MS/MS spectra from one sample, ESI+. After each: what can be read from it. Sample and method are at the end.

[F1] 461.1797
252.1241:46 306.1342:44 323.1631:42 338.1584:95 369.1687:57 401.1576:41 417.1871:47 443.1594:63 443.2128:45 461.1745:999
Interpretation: Neutral losses: C2H4O2 to 401.1576. No formula scored well. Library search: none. Retention time: 6.0 min.

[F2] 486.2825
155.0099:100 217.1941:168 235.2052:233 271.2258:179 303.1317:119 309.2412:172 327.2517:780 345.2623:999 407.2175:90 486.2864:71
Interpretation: Neutral losses: C2H8NO4P to 345.2623. Formula candidates: C21H45NO9P+, score 0.59. Top candidate: [M+H]+ of C21H44NO9P. Assuming C21H45NO9P+: fragments: 407.2175 C19H36O7P+, 345.2623 C19H37O5+, 327.2517 C19H35O4+, 309.2412 C19H33O3+, 271.2258 C16H31O3+, 235.2052 C16H27O+, 217.1941 C16H25+, 155.0099 C3H8O5P+. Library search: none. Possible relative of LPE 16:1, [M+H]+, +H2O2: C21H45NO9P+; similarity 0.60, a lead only. Retention time: 6.1 min.

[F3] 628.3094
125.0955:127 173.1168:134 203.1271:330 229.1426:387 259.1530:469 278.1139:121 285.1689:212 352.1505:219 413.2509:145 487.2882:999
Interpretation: Neutral losses: C2H8NO4P to 487.2882. Small ions: 173.1168 C9H17O3+, 125.0955 C8H13O+. Formula candidates: C27H51NO13P+, score 0.32. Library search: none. Retention time: 6.4 min.

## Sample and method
Source given for the study: environmental samples
Instrument: LTQ Orbitrap Elite
Sample metadata: latitude and longitude as deposited: 32.87 N, 117.26 W; extract: PPL solid-phase extraction; method: LC-MS/MS positive mode, LTQ Orbitrap Elite; setting: pier ocean water; material: seawater or river water
Data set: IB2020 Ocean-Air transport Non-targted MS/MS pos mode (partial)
